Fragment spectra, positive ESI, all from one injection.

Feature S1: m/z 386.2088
m/z 55.0562, abundance 1; m/z 83.0490, abundance 12, ann C5H7O+; m/z 129.0694, abundance 1; m/z 133.0635, abundance 4;
m/z 134.0674, abundance 1; m/z 145.1003, abundance 1; m/z 147.1165, abundance 1; m/z 173.0950, abundance 1;
m/z 175.0148, abundance 6, ann C6H8O4P+; m/z 201.1258, abundance 1; m/z 227.0459, abundance 3; m/z 252.1321, abundance 1;
m/z 257.0567, abundance 11, ann C11H14O5P+ (loss of C8H19N); m/z 313.1203, abundance 97, ann C15H22O5P+ (loss of C4H11N); m/z 331.1296, abundance 1; m/z 369.1833, abundance 100, ann C19H30O5P+ (loss of NH3);
m/z 369.2657, abundance 1; m/z 386.2102, abundance 14, ann C19H33NO5P+ precursor
Interpretation: Best ion formula, uncertain: C19H33NO5P+. Confidence 0.57. Retention time: 0.8 min.

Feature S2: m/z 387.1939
m/z 57.0712, abundance 2; m/z 71.0498, abundance 1; m/z 83.0497, abundance 6, ann C5H7O+; m/z 84.0550, abundance 2;
m/z 105.0706, abundance 5, ann C8H9+; m/z 133.0643, abundance 1; m/z 147.1143, abundance 1; m/z 173.0343, abundance 1;
m/z 175.0148, abundance 44; m/z 181.0237, abundance 1; m/z 202.1313, abundance 1; m/z 215.0257, abundance 1;
m/z 227.0463, abundance 4, ann C12H7N2O3+ (loss of C9H20O2); m/z 228.0544, abundance 1; m/z 229.0973, abundance 1; m/z 231.0778, abundance 6, ann C12H11N2O3+ (loss of C9H16O2);
m/z 257.0565, abundance 3; m/z 258.0602, abundance 3; m/z 275.0673, abundance 12, ann C13H11N2O5+ (loss of C8H16); m/z 304.9687, abundance 1;
m/z 313.1208, abundance 13, ann C17H17N2O4+ (loss of C4H10O); m/z 314.1235, abundance 37; m/z 327.0784, abundance 7; m/z 330.0869, abundance 1;
m/z 331.1312, abundance 95, ann C17H19N2O5+ (loss of C4H8); m/z 369.1858, abundance 1; m/z 370.1869, abundance 53; m/z 387.1945, abundance 100, ann C21H27N2O5+ precursor
Interpretation: Best ion formula, uncertain: C21H27N2O5+. This scan alone may not settle the call. Confidence 0.64. Retention time: 0.9 min.

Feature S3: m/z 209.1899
m/z 55.0566, abundance 6; m/z 57.0738, abundance 5; m/z 59.0499, abundance 4, ann C3H7O+ (loss of C11H18); m/z 67.0609, abundance 5;
m/z 79.0542, abundance 4, ann C6H7+ (loss of C8H18O); m/z 83.0850, abundance 6, ann C6H11+ (loss of C8H14O); m/z 91.0526, abundance 7, ann C7H7+ (loss of C7H18O); m/z 93.0696, abundance 4, ann C7H9+ (loss of C7H16O);
m/z 95.0863, abundance 7, ann C7H11+ (loss of C7H14O); m/z 105.0681, abundance 1; m/z 105.0761, abundance 3; m/z 107.0930, abundance 4;
m/z 109.1016, abundance 9, ann C8H13+ (loss of C6H12O); m/z 117.0684, abundance 2; m/z 121.0265, abundance 1; m/z 121.1012, abundance 6, ann C9H13+ (loss of C5H12O);
m/z 125.0947, abundance 17, ann C8H13O+ (loss of C6H12); m/z 135.1193, abundance 17; m/z 139.1113, abundance 2, ann C9H15O+ (loss of C5H10); m/z 149.0222, abundance 42;
m/z 151.1475, abundance 9, ann C11H19+ (loss of C3H6O); m/z 153.0966, abundance 4; m/z 153.1263, abundance 35, ann C10H17O+ (loss of C4H8); m/z 167.1423, abundance 2, ann C11H19O+ (loss of C3H6);
m/z 179.0811, abundance 2; m/z 179.1044, abundance 3; m/z 191.1787, abundance 4, ann C14H23+ (loss of H2O); m/z 209.1894, abundance 100, ann C14H25O+ precursor
Interpretation: C14H25O+; most likely C14H24O as [M+H]+. No structure assigned. Confidence 0.82. Retention time: 0.9 min.

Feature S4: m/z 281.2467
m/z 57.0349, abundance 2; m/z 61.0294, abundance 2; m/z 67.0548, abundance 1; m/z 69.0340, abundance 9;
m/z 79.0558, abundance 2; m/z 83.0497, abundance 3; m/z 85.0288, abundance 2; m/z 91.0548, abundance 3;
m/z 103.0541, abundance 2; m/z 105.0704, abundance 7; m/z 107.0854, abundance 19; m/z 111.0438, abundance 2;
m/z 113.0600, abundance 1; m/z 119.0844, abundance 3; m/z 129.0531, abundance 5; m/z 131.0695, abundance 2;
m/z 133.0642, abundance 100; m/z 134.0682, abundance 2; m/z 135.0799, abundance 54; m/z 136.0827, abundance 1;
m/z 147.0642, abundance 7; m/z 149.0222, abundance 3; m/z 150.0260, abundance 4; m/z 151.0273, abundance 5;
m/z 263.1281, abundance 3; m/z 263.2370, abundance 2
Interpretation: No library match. Tentative formulas, best first: C18H33O2+ 0.85. Assuming C18H33O2+: main product ions: 135.0799 C9H11O+, 107.0854 C8H11+, 105.0704 C8H9+, 69.0340 C4H5O+. Retention time: 0.9 min.

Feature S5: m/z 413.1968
m/z 59.0644, abundance 2; m/z 69.0343, abundance 2; m/z 81.0332, abundance 4; m/z 83.0500, abundance 3;
m/z 105.0735, abundance 1; m/z 107.0847, abundance 2; m/z 111.0460, abundance 4; m/z 115.0751, abundance 27, ann C6H11O2+;
m/z 119.0857, abundance 14, ann C9H11+; m/z 129.0564, abundance 8; m/z 133.0636, abundance 100, ann C9H9O+; m/z 135.0777, abundance 3;
m/z 199.1129, abundance 2; m/z 207.1016, abundance 2; m/z 215.1046, abundance 2; m/z 263.1279, abundance 4;
m/z 279.1225, abundance 48, ann C15H19O5+ (loss of C9H10O); m/z 297.1468, abundance 2; m/z 354.9379, abundance 1; m/z 359.3026, abundance 2;
m/z 367.3392, abundance 2; m/z 381.2144, abundance 2; m/z 381.2646, abundance 4; m/z 381.2832, abundance 1;
m/z 395.1855, abundance 4, ann C24H27O5+ (loss of H2O); m/z 395.2527, abundance 2; m/z 395.2976, abundance 6; m/z 413.1972, abundance 92, ann C24H29O6+ precursor
Interpretation: C24H29O6+; most likely C24H28O6 as [M+H]+. No structure assigned. Confidence 0.86. Retention time: 0.9 min.

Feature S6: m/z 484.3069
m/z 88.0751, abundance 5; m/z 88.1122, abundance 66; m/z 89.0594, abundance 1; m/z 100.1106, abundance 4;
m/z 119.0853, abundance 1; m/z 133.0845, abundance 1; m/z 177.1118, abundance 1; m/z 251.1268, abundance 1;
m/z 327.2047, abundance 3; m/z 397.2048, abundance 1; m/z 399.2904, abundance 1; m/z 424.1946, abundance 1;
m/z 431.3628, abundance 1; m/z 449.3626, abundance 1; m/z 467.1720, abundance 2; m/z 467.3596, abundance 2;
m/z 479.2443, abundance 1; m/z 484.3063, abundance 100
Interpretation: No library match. Tentative formulas, best first: C29H42NO5+ 0.54; C26H46NO5S+ 0.11. If right, neutral C29H41NO5, [M+H]+. Assuming C29H42NO5+: fragments: 100.1106 C6H14N+, 88.1122 C5H14N+, 88.0751 C4H10NO+. Retention time: 1.0 min.

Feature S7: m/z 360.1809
m/z 105.0331, abundance 18, ann C7H5O+; m/z 163.0744, abundance 100, ann C10H11O2+ (loss of C10H15NO3); m/z 343.1544, abundance 12, ann C20H23O5+ (loss of NH3); m/z 360.1810, abundance 2, ann C20H26NO5+ precursor
Interpretation: Tentatively Di(propylene glycol) dibenzoate, CC(COCC(C)OC(=O)c1ccccc1)OC(=O)c1ccccc1 or a related isomer (C20H22O5, [M+NH4]+). Confidence 0.64. Retention time: 1.0 min.
Ranked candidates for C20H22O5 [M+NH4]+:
Di(propylene glycol) dibenzoate, CC(COCC(C)OC(=O)c1ccccc1)OC(=O)c1ccccc1 (0.29)
2-(2-benzoyloxypropoxy)propyl benzoate, CC(COC(=O)c1ccccc1)OCC(C)OC(=O)c1ccccc1 (0.10)
2-(1-benzoyloxypropan-2-yloxy)propyl benzoate, CC(COC(=O)c1ccccc1)OC(C)COC(=O)c1ccccc1 (0.08)
3-(3-benzoyloxypropoxy)propyl benzoate, O=C(OCCCOCCCOC(=O)c1ccccc1)c1ccccc1 (0.07)
not listed (0.46)

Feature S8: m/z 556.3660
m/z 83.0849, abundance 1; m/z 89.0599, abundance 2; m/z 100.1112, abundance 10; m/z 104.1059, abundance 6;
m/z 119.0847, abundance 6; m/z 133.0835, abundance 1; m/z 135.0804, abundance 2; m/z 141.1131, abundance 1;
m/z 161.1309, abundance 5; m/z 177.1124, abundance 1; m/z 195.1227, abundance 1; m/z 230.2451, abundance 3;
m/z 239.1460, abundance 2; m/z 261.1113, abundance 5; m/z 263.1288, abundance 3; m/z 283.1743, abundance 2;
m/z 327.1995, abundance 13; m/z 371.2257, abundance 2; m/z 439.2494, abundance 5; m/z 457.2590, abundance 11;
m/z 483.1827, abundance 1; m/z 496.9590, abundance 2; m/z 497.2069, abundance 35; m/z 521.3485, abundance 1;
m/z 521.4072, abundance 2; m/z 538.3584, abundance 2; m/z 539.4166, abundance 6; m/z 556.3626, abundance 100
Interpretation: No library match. No formula scored well. By mass alone: 104.1059 C5H14NO+, 100.1112 C6H14N+. Possible markers: 104.1059 (choline). Retention time: 1.0 min.

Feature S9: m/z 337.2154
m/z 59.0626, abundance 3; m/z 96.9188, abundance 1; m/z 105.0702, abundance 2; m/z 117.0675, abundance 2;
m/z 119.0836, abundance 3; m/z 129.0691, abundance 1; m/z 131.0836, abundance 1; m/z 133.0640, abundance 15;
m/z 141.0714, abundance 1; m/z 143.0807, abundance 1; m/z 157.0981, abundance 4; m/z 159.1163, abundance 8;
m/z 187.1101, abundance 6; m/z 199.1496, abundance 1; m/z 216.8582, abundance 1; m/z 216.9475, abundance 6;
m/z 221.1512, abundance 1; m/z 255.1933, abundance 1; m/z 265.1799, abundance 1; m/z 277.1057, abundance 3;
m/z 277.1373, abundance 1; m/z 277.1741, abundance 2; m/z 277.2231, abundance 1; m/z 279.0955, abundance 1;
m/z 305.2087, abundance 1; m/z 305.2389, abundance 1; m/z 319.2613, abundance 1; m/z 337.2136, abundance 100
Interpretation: Best ion formula, uncertain: C18H34KO3+. Another ion of the same compound would help confirm this. Retention time: 1.1 min.

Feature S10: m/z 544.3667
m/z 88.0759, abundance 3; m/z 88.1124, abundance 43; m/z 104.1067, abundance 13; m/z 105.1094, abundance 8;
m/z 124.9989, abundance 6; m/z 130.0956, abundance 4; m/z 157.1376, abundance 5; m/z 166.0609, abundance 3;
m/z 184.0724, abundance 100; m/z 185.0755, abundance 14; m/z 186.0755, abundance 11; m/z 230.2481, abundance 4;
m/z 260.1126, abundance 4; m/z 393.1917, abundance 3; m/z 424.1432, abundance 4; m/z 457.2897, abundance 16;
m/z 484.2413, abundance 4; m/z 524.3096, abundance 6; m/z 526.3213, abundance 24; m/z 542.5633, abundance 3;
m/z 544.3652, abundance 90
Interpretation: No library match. No formula scored well. By mass alone: 104.1067 C5H14NO+, 88.1124 C5H14N+. Retention time: 1.1 min.

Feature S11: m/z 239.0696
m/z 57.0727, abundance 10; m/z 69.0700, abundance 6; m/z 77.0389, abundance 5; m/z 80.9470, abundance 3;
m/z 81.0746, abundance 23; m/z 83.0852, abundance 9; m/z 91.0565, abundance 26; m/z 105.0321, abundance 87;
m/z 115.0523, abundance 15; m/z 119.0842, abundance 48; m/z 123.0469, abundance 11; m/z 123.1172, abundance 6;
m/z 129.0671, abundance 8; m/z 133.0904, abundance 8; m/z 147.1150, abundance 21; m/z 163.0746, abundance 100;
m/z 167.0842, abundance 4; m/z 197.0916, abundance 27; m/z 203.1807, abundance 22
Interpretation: Best ion formula, uncertain: C15H11O3+. This scan alone may not settle the call. Retention time: 1.1 min.

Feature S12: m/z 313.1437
m/z 65.0398, abundance 1; m/z 91.0548, abundance 74, ann C7H7+; m/z 121.0282, abundance 3; m/z 149.0230, abundance 100, ann C8H5O3+ (loss of C11H16O);
m/z 205.0867, abundance 23, ann C12H13O3+ (loss of C7H8O); m/z 239.0711, abundance 3; m/z 313.1449, abundance 14, ann C19H21O4+ precursor
Interpretation: Likely Benzyl butyl phthalate, CCCCOC(=O)c1ccccc1C(=O)OCc1ccccc1 or a close isomer (C19H20O4, [M+H]+). Class: Benzene and substituted derivatives. Confidence 0.81. Retention time: 1.1 min.
Ranked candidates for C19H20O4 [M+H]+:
Benzyl butyl phthalate, CCCCOC(=O)c1ccccc1C(=O)OCc1ccccc1 (0.48)
not listed (0.52)

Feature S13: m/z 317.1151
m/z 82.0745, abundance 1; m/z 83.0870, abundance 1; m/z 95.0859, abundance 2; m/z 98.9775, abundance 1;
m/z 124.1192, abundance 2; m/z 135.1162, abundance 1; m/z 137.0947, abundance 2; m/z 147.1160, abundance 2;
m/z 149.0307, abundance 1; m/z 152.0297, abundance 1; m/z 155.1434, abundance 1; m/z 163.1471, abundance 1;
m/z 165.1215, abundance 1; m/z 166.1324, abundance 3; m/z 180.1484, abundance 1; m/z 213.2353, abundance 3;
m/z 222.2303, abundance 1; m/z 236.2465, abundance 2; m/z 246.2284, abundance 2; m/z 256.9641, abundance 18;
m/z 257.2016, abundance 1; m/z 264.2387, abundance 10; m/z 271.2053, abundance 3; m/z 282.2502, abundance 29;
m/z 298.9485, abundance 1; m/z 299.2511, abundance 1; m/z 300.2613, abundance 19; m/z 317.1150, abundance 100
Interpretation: Best ion formula, uncertain: C16H22KO4+. The call may need more than this one scan. Retention time: 1.1 min.

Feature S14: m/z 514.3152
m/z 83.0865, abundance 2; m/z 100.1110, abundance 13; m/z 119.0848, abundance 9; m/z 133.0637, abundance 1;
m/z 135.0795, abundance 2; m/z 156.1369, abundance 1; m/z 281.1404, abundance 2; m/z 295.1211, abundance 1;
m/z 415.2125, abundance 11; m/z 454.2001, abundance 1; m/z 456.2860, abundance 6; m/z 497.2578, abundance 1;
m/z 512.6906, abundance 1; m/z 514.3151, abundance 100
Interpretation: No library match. Tentative formulas, best first: C30H44NO6+ 0.13. By mass alone: 100.1110 C6H14N+, 83.0865 C6H11+. Retention time: 1.1 min.

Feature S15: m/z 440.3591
m/z 71.0855, abundance 3, ann C5H11+; m/z 85.1010, abundance 2; m/z 85.1083, abundance 1; m/z 88.1122, abundance 3;
m/z 89.0606, abundance 13, ann C4H9O2+; m/z 100.1126, abundance 1; m/z 102.1285, abundance 2; m/z 119.0852, abundance 3;
m/z 133.0847, abundance 20, ann C6H13O3+; m/z 151.0938, abundance 2; m/z 174.0829, abundance 2; m/z 177.1120, abundance 12, ann C8H17O4+;
m/z 185.1898, abundance 3, ann C12H25O+; m/z 229.2162, abundance 4, ann C14H29O2+; m/z 241.1576, abundance 1; m/z 262.1194, abundance 1;
m/z 283.1733, abundance 44, ann C12H27O7+ (loss of C10H23N); m/z 380.9713, abundance 6; m/z 423.3307, abundance 73, ann C22H47O7+ (loss of NH3); m/z 440.3606, abundance 100, ann C22H50NO7+ precursor
Interpretation: Tentatively CCCCCCCCCCOCCOCCOCCOCCOCCOCCO or a related isomer (C22H46O7, [M+NH4]+). Class: Organooxygen compounds. Confidence 0.59. Retention time: 1.1 min.
Ranked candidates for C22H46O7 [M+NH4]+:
CCCCCCCCCCOCCOCCOCCOCCOCCOCCO (0.59)
CC(C)CCCCCCCOCCOCCOCCOCCOCCOCCO (0.05)
CCCCCC(CCC)COCCOCCOCCOCCOCCOCCO (0.03)
not listed (0.33)

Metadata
Run details: run type: pooled QC
Project: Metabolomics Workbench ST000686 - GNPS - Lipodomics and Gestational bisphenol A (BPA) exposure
